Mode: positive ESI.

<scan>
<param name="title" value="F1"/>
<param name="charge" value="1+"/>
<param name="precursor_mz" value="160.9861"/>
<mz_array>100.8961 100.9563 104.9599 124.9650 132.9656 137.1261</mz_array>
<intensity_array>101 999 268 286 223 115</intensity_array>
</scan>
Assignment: Likely inorganic or metal-containing ion. Estimated probability 0.65. Eluted at 2137 s.

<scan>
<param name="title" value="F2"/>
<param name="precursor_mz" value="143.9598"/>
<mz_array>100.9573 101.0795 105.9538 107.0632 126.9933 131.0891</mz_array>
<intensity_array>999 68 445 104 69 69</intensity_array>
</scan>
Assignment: Likely inorganic or metal-containing ion. A better scan would help confirm this. Estimated probability 0.78. Eluted at 2109 s.

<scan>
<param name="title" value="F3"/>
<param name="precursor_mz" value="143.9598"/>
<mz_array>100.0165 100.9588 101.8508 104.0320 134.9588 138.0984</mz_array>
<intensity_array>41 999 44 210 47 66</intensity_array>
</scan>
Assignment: Likely inorganic or metal-containing ion. Estimated probability 0.65. Eluted at 2140 s.

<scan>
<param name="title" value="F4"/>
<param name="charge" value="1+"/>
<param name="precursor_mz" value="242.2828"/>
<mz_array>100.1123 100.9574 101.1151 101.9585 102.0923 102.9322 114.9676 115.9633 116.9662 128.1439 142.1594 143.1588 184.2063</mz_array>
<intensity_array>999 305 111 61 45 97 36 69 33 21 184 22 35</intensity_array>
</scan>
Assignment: Unknown. Eluted at 2127 s.

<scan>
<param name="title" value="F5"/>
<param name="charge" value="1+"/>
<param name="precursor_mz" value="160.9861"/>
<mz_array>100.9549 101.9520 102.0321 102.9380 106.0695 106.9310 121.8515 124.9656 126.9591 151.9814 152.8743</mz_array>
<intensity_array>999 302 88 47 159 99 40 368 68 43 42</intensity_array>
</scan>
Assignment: Likely inorganic or metal-containing ion. A better scan would help confirm this. Estimated probability 0.78. Eluted at 2111 s.

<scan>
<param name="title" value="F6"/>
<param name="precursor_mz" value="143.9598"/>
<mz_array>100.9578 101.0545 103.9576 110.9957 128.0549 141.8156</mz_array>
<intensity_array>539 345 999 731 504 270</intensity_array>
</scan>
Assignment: Likely inorganic or metal-containing ion. A better scan would help confirm this. Estimated probability 0.78. Eluted at 2124 s.

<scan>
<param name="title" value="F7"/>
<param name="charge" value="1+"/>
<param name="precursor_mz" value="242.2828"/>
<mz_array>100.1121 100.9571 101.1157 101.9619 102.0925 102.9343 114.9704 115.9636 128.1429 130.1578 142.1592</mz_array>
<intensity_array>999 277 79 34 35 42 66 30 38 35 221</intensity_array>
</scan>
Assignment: No annotation. Eluted at 2154 s.

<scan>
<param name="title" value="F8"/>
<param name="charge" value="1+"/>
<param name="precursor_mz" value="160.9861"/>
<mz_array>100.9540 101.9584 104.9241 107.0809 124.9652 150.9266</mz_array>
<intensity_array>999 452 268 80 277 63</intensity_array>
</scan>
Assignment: Likely inorganic or metal-containing ion. Estimated probability 0.65. Eluted at 2117 s.

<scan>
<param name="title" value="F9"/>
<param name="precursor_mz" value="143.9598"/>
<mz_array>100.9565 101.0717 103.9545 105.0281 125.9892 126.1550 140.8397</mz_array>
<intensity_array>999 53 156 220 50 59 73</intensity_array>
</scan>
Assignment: Likely inorganic or metal-containing ion. Estimated probability 0.80. Eluted at 2130 s.

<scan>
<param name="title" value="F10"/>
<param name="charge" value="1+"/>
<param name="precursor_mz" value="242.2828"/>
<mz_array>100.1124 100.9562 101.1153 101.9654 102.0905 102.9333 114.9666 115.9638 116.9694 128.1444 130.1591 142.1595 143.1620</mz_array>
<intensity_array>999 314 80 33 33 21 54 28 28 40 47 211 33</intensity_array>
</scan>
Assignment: No annotation. Eluted at 2142 s.

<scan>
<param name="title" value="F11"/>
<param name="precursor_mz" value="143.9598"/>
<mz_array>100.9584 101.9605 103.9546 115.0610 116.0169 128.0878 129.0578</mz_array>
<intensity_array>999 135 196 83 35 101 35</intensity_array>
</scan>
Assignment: Likely inorganic or metal-containing ion. Estimated probability 0.80. Eluted at 2119 s.

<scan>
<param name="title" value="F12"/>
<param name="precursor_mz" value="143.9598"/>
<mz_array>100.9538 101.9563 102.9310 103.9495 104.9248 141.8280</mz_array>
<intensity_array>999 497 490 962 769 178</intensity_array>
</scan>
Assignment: Likely inorganic or metal-containing ion. Estimated probability 0.65. Eluted at 2153 s.

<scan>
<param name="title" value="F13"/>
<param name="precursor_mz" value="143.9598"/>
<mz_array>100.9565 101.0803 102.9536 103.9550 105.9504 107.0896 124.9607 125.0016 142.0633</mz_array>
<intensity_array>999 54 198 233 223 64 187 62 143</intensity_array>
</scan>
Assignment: Likely inorganic or metal-containing ion. Estimated probability 0.80. Eluted at 2147 s.

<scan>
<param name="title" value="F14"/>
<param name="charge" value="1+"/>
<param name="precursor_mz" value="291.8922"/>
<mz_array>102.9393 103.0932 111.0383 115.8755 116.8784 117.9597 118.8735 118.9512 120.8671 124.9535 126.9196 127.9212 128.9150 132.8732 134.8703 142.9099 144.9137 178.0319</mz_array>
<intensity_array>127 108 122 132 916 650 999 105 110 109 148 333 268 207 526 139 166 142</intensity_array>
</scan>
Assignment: Likely inorganic or metal-containing ion. Estimated probability 0.65. Eluted at 2138 s.

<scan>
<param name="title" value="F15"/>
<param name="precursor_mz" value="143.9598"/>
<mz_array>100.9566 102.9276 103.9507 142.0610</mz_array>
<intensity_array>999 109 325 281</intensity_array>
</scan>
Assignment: Likely inorganic or metal-containing ion. Estimated probability 0.80. Eluted at 2115 s.

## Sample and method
Mass spectrometer: 6530 QTOF/MS
Run details: run type: blank
Study: sildenafil citrate in vitro metabolism data at human, rat, mouse, monkey, dog microsome
Accession: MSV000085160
